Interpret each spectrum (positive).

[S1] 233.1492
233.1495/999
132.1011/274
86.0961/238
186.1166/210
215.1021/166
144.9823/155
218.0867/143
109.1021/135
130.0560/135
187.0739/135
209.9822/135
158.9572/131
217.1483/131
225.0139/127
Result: Assigned ions: 132.1011 C6H14NO2+, 109.1021 C8H13+, 86.0961 C5H12N+. Best ion formula, uncertain: C10H21N2O4+. Some main peaks are unassigned, so the spectrum may be mixed. Eluted at 70 s.

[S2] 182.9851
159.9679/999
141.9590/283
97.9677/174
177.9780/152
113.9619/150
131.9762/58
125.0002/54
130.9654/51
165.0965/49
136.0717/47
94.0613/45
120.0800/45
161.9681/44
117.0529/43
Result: Reads as inorganic or metal-containing ion. (p = 0.80). Eluted at 77 s.

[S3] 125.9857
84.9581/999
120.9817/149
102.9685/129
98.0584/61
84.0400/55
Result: Likely calcium adduct ion: CaC3H4NO2+. (p = 0.65). Eluted at 67 s.

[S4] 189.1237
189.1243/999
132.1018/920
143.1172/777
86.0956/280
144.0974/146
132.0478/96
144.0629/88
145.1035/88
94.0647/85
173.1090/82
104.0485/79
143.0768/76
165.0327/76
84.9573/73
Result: Neutral losses: CH2O2 to 143.1172. Likely formula C8H16N2O3 ([M+H]+, ion C8H17N2O3+). Likely class: Carboxylic acids and derivatives. This scan alone may not settle the call. (p = 0.89). Eluted at 81 s.
Candidates for C8H16N2O3 [M+H]+, with the chance of each: Gly-Leu, CC(C)CC(NC(=O)CN)C(=O)O 35% | Gly-Ile, CCC(C)C(NC(=O)CN)C(=O)O 13% | not listed 52%

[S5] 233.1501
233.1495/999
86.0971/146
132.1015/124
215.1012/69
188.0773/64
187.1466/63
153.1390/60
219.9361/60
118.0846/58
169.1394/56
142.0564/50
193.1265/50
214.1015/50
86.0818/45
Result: Peaks explained: 153.1390 C9H17N2+, 132.1015 C6H14NO2+, 86.0971 C5H12N+. Best ion formula, uncertain: C10H21N2O4+. Eluted at 80 s.

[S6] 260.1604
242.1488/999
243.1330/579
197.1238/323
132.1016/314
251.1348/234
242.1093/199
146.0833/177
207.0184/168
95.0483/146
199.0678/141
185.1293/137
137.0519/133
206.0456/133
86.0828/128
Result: Neutral losses: NH3 to 243.1330, H2O to 242.1488, C2H5NO2 to 185.1293. No confident formula. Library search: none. Eluted at 75 s.

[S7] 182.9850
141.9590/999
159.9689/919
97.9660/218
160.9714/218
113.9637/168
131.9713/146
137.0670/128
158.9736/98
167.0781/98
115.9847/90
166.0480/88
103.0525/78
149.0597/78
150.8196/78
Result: Reads as inorganic or metal-containing ion. (p = 0.80). Eluted at 78 s.

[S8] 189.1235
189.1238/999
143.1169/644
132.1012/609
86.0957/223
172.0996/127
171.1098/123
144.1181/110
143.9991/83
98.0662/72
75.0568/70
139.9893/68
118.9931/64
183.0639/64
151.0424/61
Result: Neutral losses: CH2O2 to 143.1169. Likely formula C8H16N2O3 ([M+H]+, ion C8H17N2O3+). This scan alone may not settle the call. (p = 0.93). Eluted at 80 s.
Candidates for C8H16N2O3 [M+H]+, with the chance of each: Gly-Ile, CCC(C)C(NC(=O)CN)C(=O)O 15% | not listed 85%

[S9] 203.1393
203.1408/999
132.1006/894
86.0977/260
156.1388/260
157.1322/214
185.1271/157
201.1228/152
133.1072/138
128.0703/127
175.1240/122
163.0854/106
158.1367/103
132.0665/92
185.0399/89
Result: Small ions: 156.1388 C9H18NO+. No confident formula. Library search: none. Eluted at 74 s.

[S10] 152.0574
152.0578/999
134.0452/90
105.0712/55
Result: Best ion formula, uncertain: C5H6N5O+. This scan alone may not settle the call. (p = 0.89). Eluted at 72 s.

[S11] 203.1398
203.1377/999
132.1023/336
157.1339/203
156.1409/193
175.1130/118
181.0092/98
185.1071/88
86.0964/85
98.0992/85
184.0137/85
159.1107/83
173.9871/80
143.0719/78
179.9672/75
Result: Neutral losses: CH2O2 to 157.1339. The ion is C9H19N2O3+. This scan alone may not settle the call. Eluted at 80 s.

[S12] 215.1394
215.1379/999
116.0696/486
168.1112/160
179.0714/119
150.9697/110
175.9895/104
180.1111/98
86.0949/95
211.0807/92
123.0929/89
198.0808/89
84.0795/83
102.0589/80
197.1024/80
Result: Best ion formula, uncertain: C10H19N2O3+. This scan alone may not settle the call. Eluted at 81 s.

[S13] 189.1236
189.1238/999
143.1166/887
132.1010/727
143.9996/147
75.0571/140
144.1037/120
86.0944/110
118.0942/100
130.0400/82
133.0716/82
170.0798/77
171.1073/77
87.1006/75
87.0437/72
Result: Fragments: 132.1010 C6H14NO2+, 87.0437 C4H7O2+. Likely formula C8H16N2O3 ([M+H]+, ion C8H17N2O3+). Eluted at 79 s.

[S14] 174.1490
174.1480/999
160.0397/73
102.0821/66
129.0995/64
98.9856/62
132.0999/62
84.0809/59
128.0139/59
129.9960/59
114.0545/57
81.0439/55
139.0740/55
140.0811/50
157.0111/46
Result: Best ion formula, uncertain: C9H20NO2+. Eluted at 64 s.

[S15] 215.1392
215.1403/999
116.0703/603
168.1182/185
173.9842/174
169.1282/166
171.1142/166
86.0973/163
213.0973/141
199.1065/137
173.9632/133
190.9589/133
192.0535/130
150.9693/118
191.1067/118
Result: Neutral losses: C5H7NO3 to 86.0973. Assigned ions: 116.0703 C5H10NO2+, 86.0973 C5H12N+. Best ion formula, uncertain: C10H19N2O3+. Eluted at 67 s.

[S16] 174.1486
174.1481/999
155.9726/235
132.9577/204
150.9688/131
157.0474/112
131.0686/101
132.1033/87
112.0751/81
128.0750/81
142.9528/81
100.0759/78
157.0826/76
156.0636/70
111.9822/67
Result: Assigned ions: 112.0751 C6H10NO+, 100.0759 C5H10NO+. Best ion formula, uncertain: C9H20NO2+. Eluted at 65 s.

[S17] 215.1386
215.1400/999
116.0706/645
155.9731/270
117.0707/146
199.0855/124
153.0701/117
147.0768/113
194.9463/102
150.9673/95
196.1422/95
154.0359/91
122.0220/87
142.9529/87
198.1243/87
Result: Neutral losses: C5H8 to 147.0768. Best ion formula, uncertain: C10H19N2O3+. This scan alone may not settle the call. Eluted at 64 s.

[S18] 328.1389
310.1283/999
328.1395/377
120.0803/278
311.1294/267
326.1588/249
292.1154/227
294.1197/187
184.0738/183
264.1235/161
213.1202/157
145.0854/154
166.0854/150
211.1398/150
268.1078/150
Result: Neutral losses: H2O to 310.1283, CH2O2 + H2O to 264.1235, C6H10O5 to 166.0854. Fragment formulas: 310.1283 C15H20NO6+, 264.1235 C14H18NO4+, 166.0854 C9H12NO2+, 145.0854 C7H13O3+, 120.0803 C8H10N+. Best ion formula, uncertain: C15H22NO7+. Eluted at 64 s.

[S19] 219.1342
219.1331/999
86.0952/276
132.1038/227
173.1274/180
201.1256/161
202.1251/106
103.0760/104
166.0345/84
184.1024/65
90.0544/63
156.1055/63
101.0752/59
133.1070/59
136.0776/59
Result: Peaks explained: 103.0760 C5H11O2+, 90.0544 C3H8NO2+. The ion is C9H19N2O4+. Eluted at 77 s.

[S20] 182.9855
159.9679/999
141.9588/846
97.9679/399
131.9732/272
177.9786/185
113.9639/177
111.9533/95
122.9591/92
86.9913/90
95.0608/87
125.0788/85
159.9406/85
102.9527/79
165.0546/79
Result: Reads as inorganic or metal-containing ion. (p = 0.80). Eluted at 73 s.

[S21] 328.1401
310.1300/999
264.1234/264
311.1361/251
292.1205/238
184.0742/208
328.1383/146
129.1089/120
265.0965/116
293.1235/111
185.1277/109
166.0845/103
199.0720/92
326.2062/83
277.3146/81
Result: Neutral losses: H2O to 310.1300, CH2O2 + H2O to 264.1234. Peaks explained: 310.1300 C16H16N5O2+, 292.1205 C16H14N5O+, 264.1234 C15H14N5+. Best ion formula, uncertain: C16H18N5O3+. (p = 0.58). Eluted at 65 s.

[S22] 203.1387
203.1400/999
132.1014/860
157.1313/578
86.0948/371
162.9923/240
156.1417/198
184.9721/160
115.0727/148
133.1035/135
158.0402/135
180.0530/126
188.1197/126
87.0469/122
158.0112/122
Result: Likely formula C9H18N2O3 ([M+H]+, ion C9H19N2O3+). Eluted at 81 s.

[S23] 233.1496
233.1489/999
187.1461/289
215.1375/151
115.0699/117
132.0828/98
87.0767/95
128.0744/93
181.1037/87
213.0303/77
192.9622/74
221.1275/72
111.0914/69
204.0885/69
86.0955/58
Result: Best ion formula, uncertain: C10H21N2O4+. Eluted at 79 s.

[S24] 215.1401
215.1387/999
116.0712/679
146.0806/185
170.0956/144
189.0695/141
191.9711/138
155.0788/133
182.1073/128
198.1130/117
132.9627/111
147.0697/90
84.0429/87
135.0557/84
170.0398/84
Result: Neutral losses: NH3 to 198.1130. Best ion formula, uncertain: C10H19N2O3+. This scan alone may not settle the call. Eluted at 69 s.

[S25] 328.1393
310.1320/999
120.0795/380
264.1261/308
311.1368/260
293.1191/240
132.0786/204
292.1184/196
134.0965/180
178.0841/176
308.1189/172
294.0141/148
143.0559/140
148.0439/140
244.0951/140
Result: Neutral losses: 2 H2O to 292.1184. The ion is C15H22NO7+. This scan alone may not settle the call. Eluted at 64 s.

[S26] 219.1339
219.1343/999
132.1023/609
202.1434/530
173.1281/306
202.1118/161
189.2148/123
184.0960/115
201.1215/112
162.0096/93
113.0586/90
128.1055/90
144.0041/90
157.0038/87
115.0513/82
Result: Neutral losses: H2O + NH3 to 184.0960, CH2O2 to 173.1281. Fragments: 173.1281 C8H17N2O2+, 132.1023 C6H14NO2+. Likely formula C9H18N2O4 ([M+H]+, ion C9H19N2O4+). Eluted at 76 s.

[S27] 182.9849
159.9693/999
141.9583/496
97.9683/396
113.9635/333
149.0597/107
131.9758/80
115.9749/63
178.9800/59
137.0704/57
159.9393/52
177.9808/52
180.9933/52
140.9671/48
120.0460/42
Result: Reads as inorganic or metal-containing ion. (p = 0.80). Eluted at 81 s.

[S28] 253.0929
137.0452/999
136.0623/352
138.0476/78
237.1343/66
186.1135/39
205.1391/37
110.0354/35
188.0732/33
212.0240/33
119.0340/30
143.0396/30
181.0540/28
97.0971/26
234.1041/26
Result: [M+H]+ of C10H12N4O4; a weak lead is Deoxyinosine, O=c1[nH]cnc2c1ncn2C1CC(O)C(CO)O1 or something close to it. This scan alone may not settle the call. (p = 0.52). Eluted at 78 s.
Candidates for C10H12N4O4 [M+H]+, with the chance of each: Deoxyinosine, O=c1[nH]cnc2c1ncn2C1CC(O)C(CO)O1 32% | O=c1[nH]cnc2c1ncn2C1OC(CO)CC1O 5% | not listed 63%

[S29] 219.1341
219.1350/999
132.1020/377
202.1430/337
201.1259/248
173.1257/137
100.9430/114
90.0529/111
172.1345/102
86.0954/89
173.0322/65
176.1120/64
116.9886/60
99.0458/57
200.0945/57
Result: [M+H]+ of C9H18N2O4; a weak lead is Serylleucine, CC(C)CC(NC(=O)C(N)CO)C(=O)O or something close to it. Eluted at 80 s.

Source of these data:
Species: Mus musculus
Acquired on: maXis
Study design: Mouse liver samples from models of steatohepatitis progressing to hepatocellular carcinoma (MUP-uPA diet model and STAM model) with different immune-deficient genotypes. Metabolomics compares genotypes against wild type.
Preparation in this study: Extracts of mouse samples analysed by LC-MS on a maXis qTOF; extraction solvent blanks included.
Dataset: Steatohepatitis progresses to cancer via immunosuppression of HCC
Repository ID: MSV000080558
